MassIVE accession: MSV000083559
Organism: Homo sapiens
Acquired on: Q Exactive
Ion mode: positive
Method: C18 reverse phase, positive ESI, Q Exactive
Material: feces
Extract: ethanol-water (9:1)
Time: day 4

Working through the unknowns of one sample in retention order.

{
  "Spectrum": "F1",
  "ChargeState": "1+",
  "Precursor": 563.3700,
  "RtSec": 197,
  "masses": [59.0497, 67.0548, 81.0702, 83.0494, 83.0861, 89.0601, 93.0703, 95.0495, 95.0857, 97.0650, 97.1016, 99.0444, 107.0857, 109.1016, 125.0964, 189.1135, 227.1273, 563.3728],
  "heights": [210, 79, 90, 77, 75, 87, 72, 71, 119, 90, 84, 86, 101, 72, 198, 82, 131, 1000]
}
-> Small ions: 109.1016 C8H13+, 107.0857 C8H11+, 97.1016 C7H13+, 95.0857 C7H11+, 93.0703 C7H9+, 89.0601 C4H9O2+, 83.0861 C6H11+, 81.0702 C6H9+, 67.0548 C5H7+, 59.0497 C3H7O+. Candidate ion formulas, none certain: C31H51N2O7+, score 0.23. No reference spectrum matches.

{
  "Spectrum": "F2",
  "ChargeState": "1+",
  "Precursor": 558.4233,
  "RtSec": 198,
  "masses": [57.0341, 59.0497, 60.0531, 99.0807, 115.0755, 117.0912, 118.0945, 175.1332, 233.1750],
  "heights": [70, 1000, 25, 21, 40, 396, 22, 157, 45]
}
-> [M+NH4]+ of C27H56O10, probably PPG (9), CC(O)COC(C)COC(C)COC(C)COC(C)COC(C)COC(C)COC(C)COC(C)CO. Likely class: Organooxygen compounds.
Ranked candidates for C27H56O10 [M+NH4]+: PPG (9), CC(O)COC(C)COC(C)COC(C)COC(C)COC(C)COC(C)COC(C)COC(C)CO, p=0.89; other, p=0.11
Peak assignments: m/z 233.1750 C12H25O4+; m/z 175.1332 C9H19O3+; m/z 117.0912 C6H13O2+; m/z 115.0755 C6H11O2+; m/z 59.0497 C3H7O+; m/z 57.0341 C3H5O+

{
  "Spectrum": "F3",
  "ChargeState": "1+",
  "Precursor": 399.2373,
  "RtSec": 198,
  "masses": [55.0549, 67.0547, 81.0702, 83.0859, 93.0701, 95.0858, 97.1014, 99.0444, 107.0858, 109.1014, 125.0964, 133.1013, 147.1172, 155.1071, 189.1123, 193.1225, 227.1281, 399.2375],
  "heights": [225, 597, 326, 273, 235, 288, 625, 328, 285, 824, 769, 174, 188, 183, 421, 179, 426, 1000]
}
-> Ion C21H35O7+, likely [M+H]+ of C21H34O7; structure open.
Peak assignments: m/z 399.2375 C21H35O7+ (precursor); m/z 227.1281 C12H19O4+ (C9H16O3 lost); m/z 193.1225 C12H17O2+; m/z 189.1123 C9H17O4+; m/z 155.1071 C9H15O2+; m/z 147.1172 C11H15+; m/z 133.1013 C10H13+; m/z 125.0964 C8H13O+; m/z 109.1014 C8H13+; m/z 107.0858 C8H11+; m/z 99.0444 C5H7O2+; m/z 97.1014 C7H13+; m/z 95.0858 C7H11+; m/z 93.0701 C7H9+; m/z 83.0859 C6H11+; m/z 81.0702 C6H9+; m/z 67.0547 C5H7+; m/z 55.0549 C4H7+

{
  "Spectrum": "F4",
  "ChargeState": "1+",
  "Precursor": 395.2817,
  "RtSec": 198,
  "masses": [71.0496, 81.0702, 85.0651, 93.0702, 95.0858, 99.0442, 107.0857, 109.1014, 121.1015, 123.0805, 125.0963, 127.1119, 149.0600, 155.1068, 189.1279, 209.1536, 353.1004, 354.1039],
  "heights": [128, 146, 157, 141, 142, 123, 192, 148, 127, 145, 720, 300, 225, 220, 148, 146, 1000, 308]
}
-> Small ions: 121.1015 C9H13+, 109.1014 C8H13+, 107.0857 C8H11+, 95.0858 C7H11+, 93.0702 C7H9+, 81.0702 C6H9+, 71.0496 C4H7O+. No confident formula. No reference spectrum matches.

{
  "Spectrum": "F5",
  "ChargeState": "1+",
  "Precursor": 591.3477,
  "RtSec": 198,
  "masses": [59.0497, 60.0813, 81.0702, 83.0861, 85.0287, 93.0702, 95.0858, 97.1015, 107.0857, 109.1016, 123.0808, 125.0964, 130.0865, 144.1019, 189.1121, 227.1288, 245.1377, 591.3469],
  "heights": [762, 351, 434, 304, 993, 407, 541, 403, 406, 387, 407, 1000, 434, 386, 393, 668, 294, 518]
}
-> Small ions: 109.1016 C8H13+, 107.0857 C8H11+, 97.1015 C7H13+, 95.0858 C7H11+, 93.0702 C7H9+, 85.0287 C4H5O2+, 83.0861 C6H11+, 81.0702 C6H9+, 60.0813 C3H10N+, 59.0497 C3H7O+. No confident formula. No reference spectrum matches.

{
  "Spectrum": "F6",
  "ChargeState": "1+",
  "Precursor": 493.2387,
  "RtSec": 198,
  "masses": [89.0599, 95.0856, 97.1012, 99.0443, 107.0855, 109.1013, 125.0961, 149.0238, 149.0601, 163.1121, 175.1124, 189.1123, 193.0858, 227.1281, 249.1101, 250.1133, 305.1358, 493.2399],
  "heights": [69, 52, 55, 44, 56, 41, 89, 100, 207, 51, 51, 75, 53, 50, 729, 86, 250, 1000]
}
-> Ion C24H38NaO9+, likely [M+Na]+ of C24H38O9; structure open. A better scan would help confirm this.
Peak assignments: m/z 493.2399 C24H38NaO9+ (precursor); m/z 305.1358 C15H22NaO5+ (C9H16O4 lost); m/z 249.1101 C12H18NaO4+; m/z 227.1281 C12H19O4+; m/z 193.0858 C11H13O3+; m/z 189.1123 C9H17O4+; m/z 175.1124 C12H15O+; m/z 163.1121 C11H15O+; m/z 149.0601 C9H9O2+; m/z 149.0238 C8H5O3+; m/z 125.0961 C8H13O+; m/z 109.1013 C8H13+; m/z 107.0855 C8H11+; m/z 99.0443 C5H7O2+; m/z 97.1012 C7H13+; m/z 95.0856 C7H11+; m/z 89.0599 C4H9O2+

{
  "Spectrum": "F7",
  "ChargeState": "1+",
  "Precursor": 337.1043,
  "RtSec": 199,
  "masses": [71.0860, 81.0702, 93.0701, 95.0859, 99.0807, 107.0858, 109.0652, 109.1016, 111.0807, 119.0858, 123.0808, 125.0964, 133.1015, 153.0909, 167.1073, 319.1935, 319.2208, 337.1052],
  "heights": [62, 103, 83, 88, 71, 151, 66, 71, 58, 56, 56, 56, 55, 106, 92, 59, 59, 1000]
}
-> Ion formula probably C18H18NaO5+.
Peak assignments: m/z 337.1052 C18H18NaO5+ (precursor); m/z 167.1073 C10H15O2+ (C8H3NaO3 lost); m/z 153.0909 C9H13O2+ (C9H5NaO3 lost); m/z 133.1015 C10H13+; m/z 125.0964 C8H13O+; m/z 123.0808 C8H11O+; m/z 119.0858 C9H11+; m/z 111.0807 C7H11O+; m/z 109.1016 C8H13+; m/z 109.0652 C7H9O+; m/z 107.0858 C8H11+; m/z 99.0807 C6H11O+; m/z 95.0859 C7H11+; m/z 93.0701 C7H9+; m/z 81.0702 C6H9+; m/z 71.0860 C5H11+

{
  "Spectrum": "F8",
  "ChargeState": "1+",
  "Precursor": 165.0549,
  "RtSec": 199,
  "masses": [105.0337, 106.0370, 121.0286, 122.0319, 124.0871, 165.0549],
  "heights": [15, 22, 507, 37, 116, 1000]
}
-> Ion formula probably C9H9O3+.
Peak assignments: m/z 165.0549 C9H9O3+ (precursor); m/z 121.0286 C7H5O2+ (C2H4O lost)

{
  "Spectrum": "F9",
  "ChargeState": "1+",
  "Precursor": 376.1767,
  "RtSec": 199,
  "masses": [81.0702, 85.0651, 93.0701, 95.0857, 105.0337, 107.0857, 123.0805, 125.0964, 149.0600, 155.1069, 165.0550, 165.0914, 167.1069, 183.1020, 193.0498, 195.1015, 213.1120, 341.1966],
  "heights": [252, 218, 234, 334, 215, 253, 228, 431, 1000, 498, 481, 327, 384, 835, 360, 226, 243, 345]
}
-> Ion formula probably C20H26NO6+. A better scan would help confirm this.
Peak assignments: m/z 213.1120 C11H17O4+ (C9H9NO2 lost); m/z 195.1015 C11H15O3+ (C9H11NO3 lost); m/z 193.0498 C10H9O4+ (C10H17NO2 lost); m/z 183.1020 C10H15O3+ (C10H11NO3 lost); m/z 167.1069 C10H15O2+; m/z 165.0914 C10H13O2+; m/z 165.0550 C9H9O3+; m/z 155.1069 C9H15O2+; m/z 149.0600 C9H9O2+; m/z 125.0964 C8H13O+; m/z 123.0805 C8H11O+; m/z 107.0857 C8H11+; m/z 105.0337 C7H5O+; m/z 95.0857 C7H11+; m/z 93.0701 C7H9+; m/z 85.0651 C5H9O+; m/z 81.0702 C6H9+

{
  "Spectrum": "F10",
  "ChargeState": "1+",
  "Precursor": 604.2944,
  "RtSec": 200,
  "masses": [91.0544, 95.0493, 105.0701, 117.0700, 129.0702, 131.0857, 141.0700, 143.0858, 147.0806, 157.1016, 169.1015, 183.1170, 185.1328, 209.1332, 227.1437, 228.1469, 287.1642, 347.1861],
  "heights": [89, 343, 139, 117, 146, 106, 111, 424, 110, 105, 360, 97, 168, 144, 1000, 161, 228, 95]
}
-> Ion C28H46NO13+, likely [M+NH4]+ of C28H42O13; structure open. A better scan would help confirm this.
Peak assignments: m/z 347.1861 C20H27O5+; m/z 287.1642 C18H23O3+; m/z 227.1437 C16H19O+; m/z 209.1332 C16H17+; m/z 185.1328 C14H17+; m/z 183.1170 C14H15+; m/z 169.1015 C13H13+; m/z 157.1016 C12H13+; m/z 147.0806 C10H11O+; m/z 143.0858 C11H11+; m/z 141.0700 C11H9+; m/z 131.0857 C10H11+; m/z 129.0702 C10H9+; m/z 117.0700 C9H9+; m/z 105.0701 C8H9+; m/z 95.0493 C6H7O+; m/z 91.0544 C7H7+

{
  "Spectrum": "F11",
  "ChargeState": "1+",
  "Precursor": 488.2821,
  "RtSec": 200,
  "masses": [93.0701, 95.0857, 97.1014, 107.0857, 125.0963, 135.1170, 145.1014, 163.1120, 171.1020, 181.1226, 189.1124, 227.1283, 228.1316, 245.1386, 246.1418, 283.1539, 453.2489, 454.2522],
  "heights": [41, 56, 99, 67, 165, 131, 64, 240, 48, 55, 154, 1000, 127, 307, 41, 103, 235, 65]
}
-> Small ions: 145.1014 C11H13+, 135.1170 C10H15+, 107.0857 C8H11+, 97.1014 C7H13+, 95.0857 C7H11+. No confident formula. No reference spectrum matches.

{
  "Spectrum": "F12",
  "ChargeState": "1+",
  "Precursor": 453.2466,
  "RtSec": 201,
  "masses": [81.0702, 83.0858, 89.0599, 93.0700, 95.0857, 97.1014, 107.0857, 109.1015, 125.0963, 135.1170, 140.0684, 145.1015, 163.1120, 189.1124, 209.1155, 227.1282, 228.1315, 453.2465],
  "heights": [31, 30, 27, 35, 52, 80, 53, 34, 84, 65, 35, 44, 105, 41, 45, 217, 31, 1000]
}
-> Ion formula probably C24H37O8+. Another ion of the same compound would help confirm this.
Peak assignments: m/z 453.2465 C24H37O8+ (precursor); m/z 227.1282 C12H19O4+; m/z 189.1124 C9H17O4+; m/z 163.1120 C11H15O+; m/z 145.1015 C11H13+; m/z 135.1170 C10H15+; m/z 125.0963 C8H13O+; m/z 109.1015 C8H13+; m/z 107.0857 C8H11+; m/z 97.1014 C7H13+; m/z 95.0857 C7H11+; m/z 93.0700 C7H9+; m/z 89.0599 C4H9O2+; m/z 83.0858 C6H11+; m/z 81.0702 C6H9+

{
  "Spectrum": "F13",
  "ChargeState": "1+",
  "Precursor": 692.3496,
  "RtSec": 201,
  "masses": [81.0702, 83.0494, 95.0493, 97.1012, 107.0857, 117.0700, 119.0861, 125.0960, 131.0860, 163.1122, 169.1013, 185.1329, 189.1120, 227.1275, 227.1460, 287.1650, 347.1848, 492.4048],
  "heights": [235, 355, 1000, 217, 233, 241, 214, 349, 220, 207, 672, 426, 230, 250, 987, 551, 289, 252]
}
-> Small ions: 169.1013 C13H13+, 131.0860 C10H11+, 119.0861 C9H11+, 117.0700 C9H9+, 107.0857 C8H11+, 97.1012 C7H13+, 81.0702 C6H9+. No confident formula. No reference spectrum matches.

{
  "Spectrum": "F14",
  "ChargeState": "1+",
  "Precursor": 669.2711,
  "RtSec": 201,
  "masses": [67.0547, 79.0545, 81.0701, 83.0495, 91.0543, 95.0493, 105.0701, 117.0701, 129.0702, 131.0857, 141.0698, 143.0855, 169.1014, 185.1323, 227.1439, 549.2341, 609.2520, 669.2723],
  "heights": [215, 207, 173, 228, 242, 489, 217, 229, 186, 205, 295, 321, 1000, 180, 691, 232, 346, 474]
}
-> Ion C30H46NaO15+, likely [M+Na]+ of C30H46O15; structure open. Another ion of the same compound would help confirm this.
Peak assignments: m/z 669.2723 C30H46NaO15+ (precursor); m/z 609.2520 C28H42NaO13+ (C2H4O2 lost); m/z 227.1439 C16H19O+; m/z 185.1323 C14H17+; m/z 169.1014 C13H13+; m/z 143.0855 C11H11+; m/z 141.0698 C11H9+; m/z 131.0857 C10H11+; m/z 129.0702 C10H9+; m/z 117.0701 C9H9+; m/z 105.0701 C8H9+; m/z 95.0493 C6H7O+; m/z 91.0543 C7H7+; m/z 83.0495 C5H7O+; m/z 81.0701 C6H9+; m/z 79.0545 C6H7+; m/z 67.0547 C5H7+

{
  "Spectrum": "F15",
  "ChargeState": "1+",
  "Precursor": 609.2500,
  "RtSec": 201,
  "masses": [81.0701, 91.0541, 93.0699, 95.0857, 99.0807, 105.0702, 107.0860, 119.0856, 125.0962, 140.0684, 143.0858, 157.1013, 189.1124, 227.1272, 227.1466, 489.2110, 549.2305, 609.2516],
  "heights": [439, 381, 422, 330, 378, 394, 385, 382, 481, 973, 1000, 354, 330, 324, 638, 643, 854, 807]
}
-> Ion C28H42NaO13+, likely [M+Na]+ of C28H42O13; structure open. A better scan would help confirm this.
Peak assignments: m/z 609.2516 C28H42NaO13+ (precursor); m/z 549.2305 C26H38NaO11+ (C2H4O2 lost); m/z 189.1124 C9H17O4+; m/z 157.1013 C12H13+; m/z 143.0858 C11H11+; m/z 125.0962 C8H13O+; m/z 119.0856 C9H11+; m/z 107.0860 C8H11+; m/z 105.0702 C8H9+; m/z 99.0807 C6H11O+; m/z 95.0857 C7H11+; m/z 93.0699 C7H9+; m/z 91.0541 C7H7+; m/z 81.0701 C6H9+

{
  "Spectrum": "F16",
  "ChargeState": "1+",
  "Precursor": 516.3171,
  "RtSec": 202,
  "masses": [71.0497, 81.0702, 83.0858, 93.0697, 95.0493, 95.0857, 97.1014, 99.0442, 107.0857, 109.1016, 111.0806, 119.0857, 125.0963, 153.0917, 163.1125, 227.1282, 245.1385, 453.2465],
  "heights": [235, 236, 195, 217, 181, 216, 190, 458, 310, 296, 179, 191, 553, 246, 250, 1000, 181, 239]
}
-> Ion formula probably C26H46NO9+.
Ranked candidates for C26H42O9 [M+NH4]+: Pseudomonic acid D, CC(=CC(=O)OCCCCC=CCCC(=O)O)CC1OCC(CC2OC2C(C)C(C)O)C(O)C1O, p=0.43; other, p=0.57
Peak assignments: m/z 453.2465 C24H37O8+ (C2H9NO lost); m/z 245.1385 C12H21O5+; m/z 227.1282 C12H19O4+; m/z 163.1125 C11H15O+; m/z 153.0917 C9H13O2+; m/z 125.0963 C8H13O+; m/z 119.0857 C9H11+; m/z 111.0806 C7H11O+; m/z 109.1016 C8H13+; m/z 107.0857 C8H11+; m/z 99.0442 C5H7O2+; m/z 97.1014 C7H13+; m/z 95.0857 C7H11+; m/z 95.0493 C6H7O+; m/z 93.0697 C7H9+; m/z 83.0858 C6H11+; m/z 81.0702 C6H9+; m/z 71.0497 C4H7O+

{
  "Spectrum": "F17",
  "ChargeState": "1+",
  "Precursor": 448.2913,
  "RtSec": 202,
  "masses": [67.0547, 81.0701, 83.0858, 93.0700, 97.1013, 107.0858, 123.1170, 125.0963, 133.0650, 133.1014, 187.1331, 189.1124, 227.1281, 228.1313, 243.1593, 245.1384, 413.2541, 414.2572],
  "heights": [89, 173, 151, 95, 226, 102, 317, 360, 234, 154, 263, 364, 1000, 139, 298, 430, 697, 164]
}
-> Ion formula probably C22H42NO8+.
Peak assignments: m/z 413.2541 C22H37O7+ (H2O + NH3 lost); m/z 245.1384 C12H21O5+; m/z 243.1593 C13H23O4+; m/z 227.1281 C12H19O4+; m/z 189.1124 C9H17O4+; m/z 187.1331 C10H19O3+; m/z 133.1014 C10H13+; m/z 133.0650 C9H9O+; m/z 125.0963 C8H13O+; m/z 123.1170 C9H15+; m/z 107.0858 C8H11+; m/z 97.1013 C7H13+; m/z 93.0700 C7H9+; m/z 83.0858 C6H11+; m/z 81.0701 C6H9+; m/z 67.0547 C5H7+

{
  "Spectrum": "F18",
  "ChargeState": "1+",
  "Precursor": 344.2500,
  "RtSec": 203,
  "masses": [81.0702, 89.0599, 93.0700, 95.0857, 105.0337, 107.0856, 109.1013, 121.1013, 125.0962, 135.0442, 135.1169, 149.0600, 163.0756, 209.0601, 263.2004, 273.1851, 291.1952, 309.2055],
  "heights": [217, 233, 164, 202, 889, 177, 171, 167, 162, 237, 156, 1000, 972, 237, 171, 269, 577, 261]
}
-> Small ions: 135.1169 C10H15+, 121.1013 C9H13+, 109.1013 C8H13+, 107.0856 C8H11+, 95.0857 C7H11+, 93.0700 C7H9+, 89.0599 C4H9O2+, 81.0702 C6H9+. No confident formula. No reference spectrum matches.

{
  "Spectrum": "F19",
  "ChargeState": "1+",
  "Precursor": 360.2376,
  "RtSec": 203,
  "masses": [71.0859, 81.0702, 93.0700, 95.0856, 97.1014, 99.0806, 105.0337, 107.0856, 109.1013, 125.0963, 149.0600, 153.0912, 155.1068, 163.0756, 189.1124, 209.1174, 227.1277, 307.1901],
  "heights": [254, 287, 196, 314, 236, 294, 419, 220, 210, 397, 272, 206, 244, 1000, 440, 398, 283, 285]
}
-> Ion C18H34NO6+, likely [M+NH4]+ of C18H30O6; structure open. A better scan would help confirm this.
Peak assignments: m/z 307.1901 C18H27O4+ (2 H2O + NH3 lost); m/z 227.1277 C12H19O4+ (C6H15NO2 lost); m/z 189.1124 C9H17O4+ (C9H17NO2 lost); m/z 163.0756 C10H11O2+ (C8H23NO4 lost); m/z 155.1068 C9H15O2+; m/z 153.0912 C9H13O2+; m/z 149.0600 C9H9O2+; m/z 125.0963 C8H13O+; m/z 109.1013 C8H13+; m/z 107.0856 C8H11+; m/z 105.0337 C7H5O+; m/z 99.0806 C6H11O+; m/z 97.1014 C7H13+; m/z 95.0856 C7H11+; m/z 93.0700 C7H9+; m/z 81.0702 C6H9+; m/z 71.0859 C5H11+

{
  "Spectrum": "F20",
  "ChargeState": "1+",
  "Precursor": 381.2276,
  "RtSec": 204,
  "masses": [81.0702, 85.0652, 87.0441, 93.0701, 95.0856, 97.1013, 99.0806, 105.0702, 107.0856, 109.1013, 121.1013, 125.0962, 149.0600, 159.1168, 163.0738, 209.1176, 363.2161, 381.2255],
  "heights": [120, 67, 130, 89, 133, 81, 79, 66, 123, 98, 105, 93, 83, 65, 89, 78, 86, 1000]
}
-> Ion formula probably C21H33O6+. A better scan would help confirm this.
Peak assignments: m/z 381.2255 C21H33O6+ (precursor); m/z 363.2161 C21H31O5+ (H2O lost); m/z 209.1176 C12H17O3+ (C9H16O3 lost); m/z 159.1168 C12H15+; m/z 149.0600 C9H9O2+; m/z 125.0962 C8H13O+; m/z 121.1013 C9H13+; m/z 109.1013 C8H13+; m/z 107.0856 C8H11+; m/z 105.0702 C8H9+; m/z 99.0806 C6H11O+; m/z 97.1013 C7H13+; m/z 95.0856 C7H11+; m/z 93.0701 C7H9+; m/z 87.0441 C4H7O2+; m/z 85.0652 C5H9O+; m/z 81.0702 C6H9+

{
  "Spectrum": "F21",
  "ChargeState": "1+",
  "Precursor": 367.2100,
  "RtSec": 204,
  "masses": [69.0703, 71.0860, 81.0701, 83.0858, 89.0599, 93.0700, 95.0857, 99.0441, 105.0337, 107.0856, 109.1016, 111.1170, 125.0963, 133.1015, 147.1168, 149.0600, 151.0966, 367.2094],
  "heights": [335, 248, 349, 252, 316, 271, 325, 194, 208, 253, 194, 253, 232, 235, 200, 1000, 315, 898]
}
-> Ion formula probably C20H31O6+. Another ion of the same compound would help confirm this.
Peak assignments: m/z 367.2094 C20H31O6+ (precursor); m/z 151.0966 C6H15O4+; m/z 149.0600 C9H9O2+; m/z 147.1168 C11H15+; m/z 133.1015 C10H13+; m/z 125.0963 C8H13O+; m/z 111.1170 C8H15+; m/z 109.1016 C8H13+; m/z 107.0856 C8H11+; m/z 105.0337 C7H5O+; m/z 99.0441 C5H7O2+; m/z 95.0857 C7H11+; m/z 93.0700 C7H9+; m/z 89.0599 C4H9O2+; m/z 83.0858 C6H11+; m/z 81.0701 C6H9+; m/z 71.0860 C5H11+; m/z 69.0703 C5H9+

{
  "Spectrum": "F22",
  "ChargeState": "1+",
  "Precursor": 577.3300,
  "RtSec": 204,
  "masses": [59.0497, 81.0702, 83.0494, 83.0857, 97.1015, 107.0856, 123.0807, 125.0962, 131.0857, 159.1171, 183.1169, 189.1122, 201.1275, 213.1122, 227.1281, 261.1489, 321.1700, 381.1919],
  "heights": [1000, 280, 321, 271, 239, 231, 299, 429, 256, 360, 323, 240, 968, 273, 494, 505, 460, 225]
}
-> Small ions: 159.1171 C12H15+, 131.0857 C10H11+, 107.0856 C8H11+, 97.1015 C7H13+, 83.0857 C6H11+, 81.0702 C6H9+, 59.0497 C3H7O+. Candidate ion formulas, none certain: C32H50O7P+, score 0.30. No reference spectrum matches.

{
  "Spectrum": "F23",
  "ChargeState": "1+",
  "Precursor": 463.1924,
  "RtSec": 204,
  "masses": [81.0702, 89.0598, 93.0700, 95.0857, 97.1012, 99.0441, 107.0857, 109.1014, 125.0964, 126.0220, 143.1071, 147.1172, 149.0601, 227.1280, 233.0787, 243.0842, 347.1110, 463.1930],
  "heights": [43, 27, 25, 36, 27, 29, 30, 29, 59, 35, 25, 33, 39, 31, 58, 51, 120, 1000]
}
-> Ion formula probably C22H32NaO9+. A better scan would help confirm this.
Peak assignments: m/z 463.1930 C22H32NaO9+ (precursor); m/z 347.1110 C16H20NaO7+ (C6H12O2 lost); m/z 243.0842 C9H16NaO6+; m/z 233.0787 C11H14NaO4+; m/z 227.1280 C12H19O4+; m/z 149.0601 C9H9O2+; m/z 147.1172 C11H15+; m/z 143.1071 C8H15O2+; m/z 125.0964 C8H13O+; m/z 109.1014 C8H13+; m/z 107.0857 C8H11+; m/z 99.0441 C5H7O2+; m/z 97.1012 C7H13+; m/z 95.0857 C7H11+; m/z 93.0700 C7H9+; m/z 89.0598 C4H9O2+; m/z 81.0702 C6H9+

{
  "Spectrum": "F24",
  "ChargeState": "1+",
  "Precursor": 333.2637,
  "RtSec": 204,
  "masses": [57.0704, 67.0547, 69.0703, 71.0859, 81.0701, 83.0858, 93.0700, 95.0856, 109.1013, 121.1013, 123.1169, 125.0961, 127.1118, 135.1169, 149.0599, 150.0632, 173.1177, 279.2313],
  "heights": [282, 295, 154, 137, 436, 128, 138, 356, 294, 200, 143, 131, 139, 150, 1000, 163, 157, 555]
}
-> Composition C18H37O5+; not identified further. Likely class: Fatty Acyls.
Peak assignments: m/z 279.2313 C18H31O2+ (3 H2O lost); m/z 173.1177 C9H17O3+ (C9H20O2 lost); m/z 135.1169 C10H15+ (C8H22O5 lost); m/z 127.1118 C8H15O+; m/z 125.0961 C8H13O+; m/z 123.1169 C9H15+; m/z 121.1013 C9H13+; m/z 109.1013 C8H13+; m/z 95.0856 C7H11+; m/z 93.0700 C7H9+; m/z 83.0858 C6H11+; m/z 81.0701 C6H9+; m/z 71.0859 C5H11+; m/z 69.0703 C5H9+; m/z 67.0547 C5H7+; m/z 57.0704 C4H9+

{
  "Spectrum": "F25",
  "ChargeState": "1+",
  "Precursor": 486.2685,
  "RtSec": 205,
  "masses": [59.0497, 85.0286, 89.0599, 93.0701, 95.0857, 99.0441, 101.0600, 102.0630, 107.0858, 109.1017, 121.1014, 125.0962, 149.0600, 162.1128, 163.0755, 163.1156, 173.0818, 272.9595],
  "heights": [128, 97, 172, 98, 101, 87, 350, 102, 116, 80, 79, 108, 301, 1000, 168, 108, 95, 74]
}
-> Small ions: 121.1014 C9H13+, 109.1017 C8H13+, 107.0858 C8H11+, 95.0857 C7H11+, 93.0701 C7H9+, 89.0599 C4H9O2+, 85.0286 C4H5O2+, 59.0497 C3H7O+. Candidate ion formulas, none certain: C24H40NO9+, score 0.24. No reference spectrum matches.
